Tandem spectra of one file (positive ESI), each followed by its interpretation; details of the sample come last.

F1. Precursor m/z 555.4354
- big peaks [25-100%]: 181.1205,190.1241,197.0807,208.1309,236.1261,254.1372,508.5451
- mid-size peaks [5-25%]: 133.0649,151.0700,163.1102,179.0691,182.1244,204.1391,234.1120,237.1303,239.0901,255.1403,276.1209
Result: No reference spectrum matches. No formula scored well. Elutes at 9.7 min.

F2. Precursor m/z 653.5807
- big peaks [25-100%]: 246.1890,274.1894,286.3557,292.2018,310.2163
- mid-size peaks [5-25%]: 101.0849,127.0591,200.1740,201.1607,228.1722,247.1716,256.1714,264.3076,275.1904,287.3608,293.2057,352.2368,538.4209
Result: Tentative composition C42H78NaO3+. This ion alone may not settle the call. Much of the strong signal is not assigned to this ion. Elutes at 10.0 min.

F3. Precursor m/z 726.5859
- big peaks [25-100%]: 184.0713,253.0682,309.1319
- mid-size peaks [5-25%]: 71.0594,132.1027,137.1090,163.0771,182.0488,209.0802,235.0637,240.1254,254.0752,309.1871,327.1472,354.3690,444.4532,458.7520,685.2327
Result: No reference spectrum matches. No formula scored well. Fragments with one fitting formula: 132.1027 C6H14NO2+, 71.0594 C3H7N2+. Elutes at 10.2 min.

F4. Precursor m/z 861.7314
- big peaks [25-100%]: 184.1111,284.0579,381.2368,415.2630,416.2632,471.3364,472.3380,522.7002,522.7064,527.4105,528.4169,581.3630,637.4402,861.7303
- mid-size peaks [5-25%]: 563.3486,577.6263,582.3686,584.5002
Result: Tentative composition C57H97O5+. Elutes at 10.3 min.

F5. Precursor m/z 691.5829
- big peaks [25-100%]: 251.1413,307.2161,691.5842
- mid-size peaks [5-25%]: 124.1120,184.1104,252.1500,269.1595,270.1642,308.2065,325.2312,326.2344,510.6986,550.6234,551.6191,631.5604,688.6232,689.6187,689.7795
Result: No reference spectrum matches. No formula scored well. Losses from the precursor: C2H4O2 to 631.5604. Fragments with one fitting formula: 124.1120 C8H14N+. Elutes at 10.3 min.

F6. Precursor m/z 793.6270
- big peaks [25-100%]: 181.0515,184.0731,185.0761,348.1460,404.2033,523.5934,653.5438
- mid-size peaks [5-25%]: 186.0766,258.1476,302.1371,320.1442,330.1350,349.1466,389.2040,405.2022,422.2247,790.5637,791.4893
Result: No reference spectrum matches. No formula scored well. Elutes at 10.6 min.

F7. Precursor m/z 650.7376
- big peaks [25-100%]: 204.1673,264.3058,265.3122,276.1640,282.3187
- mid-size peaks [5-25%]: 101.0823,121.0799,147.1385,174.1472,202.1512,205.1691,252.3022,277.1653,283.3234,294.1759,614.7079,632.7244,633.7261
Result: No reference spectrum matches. No formula scored well. Fragments with one fitting formula: 147.1385 C8H19O2+. Elutes at 12.1 min.

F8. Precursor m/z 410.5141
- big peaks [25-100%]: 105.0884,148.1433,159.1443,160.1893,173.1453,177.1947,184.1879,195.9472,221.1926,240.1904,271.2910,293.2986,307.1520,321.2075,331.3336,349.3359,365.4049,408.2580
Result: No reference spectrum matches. No formula scored well. Fragments with one fitting formula: 148.1433 C6H18N3O+. Elutes at 12.8 min.

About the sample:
Source given for the study: Pseudomonas aeruginosa group
Acquired on: maXis
Material: sputum culture in artificial CF medium
Setting: pH 6
Data set: WinCF pH Experiments
